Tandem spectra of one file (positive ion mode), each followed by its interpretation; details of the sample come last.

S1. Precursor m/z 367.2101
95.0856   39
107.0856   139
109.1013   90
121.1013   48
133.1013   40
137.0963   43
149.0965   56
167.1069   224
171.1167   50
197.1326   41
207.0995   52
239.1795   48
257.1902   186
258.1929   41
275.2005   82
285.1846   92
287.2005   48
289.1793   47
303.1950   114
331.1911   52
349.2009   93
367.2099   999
Likely formula C20H30O6 ([M+H]+, ion C20H31O6+). RT = 3.7 min.
Peaks: 95.0856: C7H11+; 107.0856: C8H11+; 109.1013: C8H13+; 121.1013: C9H13+; 133.1013: C10H13+; 137.0963: C9H13O+; 149.0965: C10H13O+; 167.1069: C10H15O2+; 171.1167: C13H15+ loss of C7H16O6; 197.1326: C15H17+ loss of C5H14O6; 239.1795: C18H23+ loss of C2H8O6; 257.1902: C18H25O+ loss of C2H6O5; 275.2005: C18H27O2+ loss of C2H4O4; 285.1846: C19H25O2+ loss of CH6O4; 287.2005: C19H27O2+ loss of CH4O4; 289.1793: C18H25O3+ loss of C2H6O3; 303.1950: C19H27O3+ loss of CH2O2 + H2O; 331.1911: C20H27O4+ loss of 2 H2O; 349.2009: C20H29O5+ loss of H2O; 367.2099: C20H31O6+ (precursor)

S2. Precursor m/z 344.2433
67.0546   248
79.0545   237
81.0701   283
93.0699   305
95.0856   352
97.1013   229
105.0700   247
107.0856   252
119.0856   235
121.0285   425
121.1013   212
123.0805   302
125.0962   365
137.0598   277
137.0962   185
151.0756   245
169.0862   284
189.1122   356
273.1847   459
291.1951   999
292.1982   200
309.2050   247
Best ion formula, uncertain: C18H34NO5+. This spectrum alone may not be enough to confirm it. RT = 3.7 min.
Peaks: 67.0546: C5H7+; 79.0545: C6H7+; 81.0701: C6H9+; 93.0699: C7H9+; 95.0856: C7H11+; 97.1013: C7H13+; 105.0700: C8H9+; 107.0856: C8H11+; 119.0856: C9H11+; 121.0285: C7H5O2+; 121.1013: C9H13+; 123.0805: C8H11O+; 125.0962: C8H13O+; 137.0598: C8H9O2+; 137.0962: C9H13O+; 151.0756: C9H11O2+ loss of C9H23NO3; 169.0862: C9H13O3+ loss of C9H21NO2; 189.1122: C9H17O4+ loss of C9H17NO; 273.1847: C18H25O2+ loss of H9NO3; 291.1951: C18H27O3+ loss of 2 H2O + NH3; 309.2050: C18H29O4+ loss of H2O + NH3

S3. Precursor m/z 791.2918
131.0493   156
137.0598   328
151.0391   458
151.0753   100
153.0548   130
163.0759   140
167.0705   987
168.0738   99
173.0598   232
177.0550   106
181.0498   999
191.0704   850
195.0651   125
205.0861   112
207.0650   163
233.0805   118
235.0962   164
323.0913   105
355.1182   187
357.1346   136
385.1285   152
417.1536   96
Best ion formula, uncertain: C42H47O15+. RT = 3.8 min.
Peaks: 131.0493: C9H7O+; 137.0598: C8H9O2+; 151.0391: C8H7O3+; 151.0753: C9H11O2+; 153.0548: C8H9O3+; 163.0759: C10H11O2+; 167.0705: C9H11O3+; 173.0598: C11H9O2+; 177.0550: C10H9O3+; 181.0498: C9H9O4+; 191.0704: C11H11O3+; 195.0651: C10H11O4+; 205.0861: C12H13O3+; 207.0650: C11H11O4+; 233.0805: C13H13O4+; 235.0962: C13H15O4+; 323.0913: C19H15O5+; 355.1182: C20H19O6+; 357.1346: C20H21O6+; 385.1285: C21H21O7+; 417.1536: C22H25O8+

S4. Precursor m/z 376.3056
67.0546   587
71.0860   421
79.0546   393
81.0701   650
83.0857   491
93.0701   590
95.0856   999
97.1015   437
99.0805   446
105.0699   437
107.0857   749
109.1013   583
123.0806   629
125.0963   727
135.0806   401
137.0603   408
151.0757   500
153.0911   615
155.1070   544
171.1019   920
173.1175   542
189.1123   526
Best ion formula, uncertain: C20H42NO5+. RT = 3.8 min.
Peaks: 67.0546: C5H7+; 71.0860: C5H11+; 79.0546: C6H7+; 81.0701: C6H9+; 83.0857: C6H11+; 93.0701: C7H9+; 95.0856: C7H11+; 97.1015: C7H13+; 99.0805: C6H11O+; 105.0699: C8H9+; 107.0857: C8H11+; 109.1013: C8H13+; 123.0806: C8H11O+; 125.0963: C8H13O+; 135.0806: C9H11O+; 137.0603: C8H9O2+; 151.0757: C9H11O2+; 153.0911: C9H13O2+; 155.1070: C9H15O2+; 171.1019: C9H15O3+; 173.1175: C9H17O3+; 189.1123: C9H17O4+ loss of C11H25NO

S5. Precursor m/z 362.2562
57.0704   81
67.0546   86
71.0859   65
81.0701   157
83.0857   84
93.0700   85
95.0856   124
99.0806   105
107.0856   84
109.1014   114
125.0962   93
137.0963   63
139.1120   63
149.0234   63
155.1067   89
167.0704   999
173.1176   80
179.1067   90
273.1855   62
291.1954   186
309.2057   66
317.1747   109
Best ion formula, uncertain: C18H36NO6+. A better scan would help confirm this. RT = 3.8 min.
Peaks: 57.0704: C4H9+; 67.0546: C5H7+; 71.0859: C5H11+; 81.0701: C6H9+; 83.0857: C6H11+; 93.0700: C7H9+; 95.0856: C7H11+; 99.0806: C6H11O+; 107.0856: C8H11+; 109.1014: C8H13+; 125.0962: C8H13O+; 137.0963: C9H13O+; 139.1120: C9H15O+; 149.0234: C8H5O3+; 155.1067: C9H15O2+; 167.0704: C9H11O3+ loss of C9H25NO3; 173.1176: C9H17O3+ loss of C9H19NO3; 179.1067: C11H15O2+ loss of C7H21NO4; 273.1855: C18H25O2+ loss of H11NO4; 291.1954: C18H27O3+ loss of H9NO3; 309.2057: C18H29O4+ loss of 2 H2O + NH3

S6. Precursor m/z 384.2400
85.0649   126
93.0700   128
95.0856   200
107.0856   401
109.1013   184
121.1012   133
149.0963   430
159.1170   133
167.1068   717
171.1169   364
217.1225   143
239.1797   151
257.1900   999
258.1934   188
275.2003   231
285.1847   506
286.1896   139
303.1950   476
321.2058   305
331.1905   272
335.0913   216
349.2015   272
Likely formula C20H30O6 ([M+NH4]+, ion C20H34NO6+). RT = 3.9 min.
Peaks: 85.0649: C5H9O+; 93.0700: C7H9+; 95.0856: C7H11+; 107.0856: C8H11+; 109.1013: C8H13+; 121.1012: C9H13+; 149.0963: C10H13O+; 159.1170: C12H15+; 167.1068: C10H15O2+; 171.1169: C13H15+; 239.1797: C18H23+ loss of C2H11NO6; 257.1900: C18H25O+ loss of C2H9NO5; 275.2003: C18H27O2+ loss of C2H7NO4; 285.1847: C19H25O2+ loss of CH9NO4; 303.1950: C19H27O3+ loss of CH7NO3; 321.2058: C19H29O4+ loss of CH5NO2; 331.1905: C20H27O4+ loss of 2 H2O + NH3; 349.2015: C20H29O5+ loss of H2O + NH3

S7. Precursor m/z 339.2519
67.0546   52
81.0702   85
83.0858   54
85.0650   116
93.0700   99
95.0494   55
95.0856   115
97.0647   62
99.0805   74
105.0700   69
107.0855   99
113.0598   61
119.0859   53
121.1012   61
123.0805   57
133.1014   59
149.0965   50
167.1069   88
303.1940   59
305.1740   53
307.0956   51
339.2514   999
Likely formula C20H34O4 ([M+H]+, ion C20H35O4+). RT = 3.9 min.
Peaks: 67.0546: C5H7+; 81.0702: C6H9+; 83.0858: C6H11+; 85.0650: C5H9O+; 93.0700: C7H9+; 95.0494: C6H7O+; 95.0856: C7H11+; 97.0647: C6H9O+; 99.0805: C6H11O+; 105.0700: C8H9+; 107.0855: C8H11+; 113.0598: C6H9O2+; 119.0859: C9H11+; 121.1012: C9H13+; 123.0805: C8H11O+; 133.1014: C10H13+; 149.0965: C10H13O+ loss of C10H22O3; 167.1069: C10H15O2+ loss of C10H20O2; 339.2514: C20H35O4+ (precursor)

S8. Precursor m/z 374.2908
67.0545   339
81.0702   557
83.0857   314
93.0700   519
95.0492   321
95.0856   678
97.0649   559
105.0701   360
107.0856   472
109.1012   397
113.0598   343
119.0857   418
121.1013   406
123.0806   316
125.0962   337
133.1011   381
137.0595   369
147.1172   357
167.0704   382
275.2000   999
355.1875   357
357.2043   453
Best ion formula, uncertain: C20H40NO5+. RT = 3.9 min.
Peaks: 67.0545: C5H7+; 81.0702: C6H9+; 83.0857: C6H11+; 93.0700: C7H9+; 95.0492: C6H7O+; 95.0856: C7H11+; 97.0649: C6H9O+; 105.0701: C8H9+; 107.0856: C8H11+; 109.1012: C8H13+; 113.0598: C6H9O2+; 119.0857: C9H11+; 121.1013: C9H13+; 123.0806: C8H11O+; 125.0962: C8H13O+; 133.1011: C10H13+; 137.0595: C8H9O2+; 147.1172: C11H15+; 167.0704: C9H11O3+; 275.2000: C18H27O2+ loss of C2H13NO3

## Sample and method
Instrument: Q Exactive
Material: bedding
Run type: medium control
Dataset: ONR RatStudy
Accession: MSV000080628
